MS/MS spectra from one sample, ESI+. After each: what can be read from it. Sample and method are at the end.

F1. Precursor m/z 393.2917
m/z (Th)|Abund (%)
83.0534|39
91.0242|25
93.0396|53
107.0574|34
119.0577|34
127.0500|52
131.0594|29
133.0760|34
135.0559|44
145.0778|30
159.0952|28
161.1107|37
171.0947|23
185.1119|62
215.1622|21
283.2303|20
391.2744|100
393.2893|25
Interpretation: Low-mass fragments fit 133.0760 C8H9N2+, 127.0500 C5H7N2O2+. No formula scored well. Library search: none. tR 4.6 min.

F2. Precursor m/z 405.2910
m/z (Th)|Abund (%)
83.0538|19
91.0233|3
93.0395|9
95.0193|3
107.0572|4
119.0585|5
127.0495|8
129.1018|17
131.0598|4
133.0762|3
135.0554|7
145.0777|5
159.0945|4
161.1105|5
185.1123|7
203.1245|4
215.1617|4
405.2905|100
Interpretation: Low-mass fragments fit 133.0762 C8H9N2+, 131.0598 C8H7N2+. No formula scored well. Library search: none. tR 5.0 min.

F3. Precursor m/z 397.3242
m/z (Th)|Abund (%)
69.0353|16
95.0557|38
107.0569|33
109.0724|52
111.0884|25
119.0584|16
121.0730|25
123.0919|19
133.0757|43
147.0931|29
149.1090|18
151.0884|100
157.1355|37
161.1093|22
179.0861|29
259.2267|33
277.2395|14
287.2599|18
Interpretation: Low-mass fragments fit 133.0757 C8H9N2+, 123.0919 C7H11N2+. No formula scored well. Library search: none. tR 5.4 min.

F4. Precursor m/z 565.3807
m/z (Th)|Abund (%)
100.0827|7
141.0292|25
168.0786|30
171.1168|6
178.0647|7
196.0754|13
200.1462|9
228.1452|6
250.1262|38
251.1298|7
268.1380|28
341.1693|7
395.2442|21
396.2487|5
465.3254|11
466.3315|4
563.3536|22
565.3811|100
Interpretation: Low-mass fragments fit 171.1168 C13H15+, 141.0292 C5H5N2O3+. No formula scored well. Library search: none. tR 3.8 min.

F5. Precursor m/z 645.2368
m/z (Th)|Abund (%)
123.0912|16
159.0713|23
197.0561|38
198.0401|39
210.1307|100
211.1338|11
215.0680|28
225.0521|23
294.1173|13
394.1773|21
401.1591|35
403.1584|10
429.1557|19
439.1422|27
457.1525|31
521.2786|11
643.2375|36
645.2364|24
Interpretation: Low-mass fragments fit 123.0912 C7H11N2+. Candidate ion formulas, none certain: C27H42N4O10PS+ 0.13. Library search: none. tR 2.9 min.

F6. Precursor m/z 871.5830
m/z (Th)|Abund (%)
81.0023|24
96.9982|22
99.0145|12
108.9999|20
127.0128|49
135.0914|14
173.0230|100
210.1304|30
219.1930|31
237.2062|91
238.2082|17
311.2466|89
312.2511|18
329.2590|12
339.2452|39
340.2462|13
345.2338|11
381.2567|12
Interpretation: Low-mass fragments fit 135.0914 C8H11N2+. No formula scored well. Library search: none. tR 5.7 min.

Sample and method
Organism: Moorena bouillonii
Acquired on: impact HD
Material: cyanobacterial biomass
Shrimp association: shrimp
Latitude and longitude as deposited: 5.90 N, 162.12 W
Extract: dichloromethane-methanol (2:1)
Setting: Palmyra Atoll
Data set: Moorena bouillonii extracts
Accession: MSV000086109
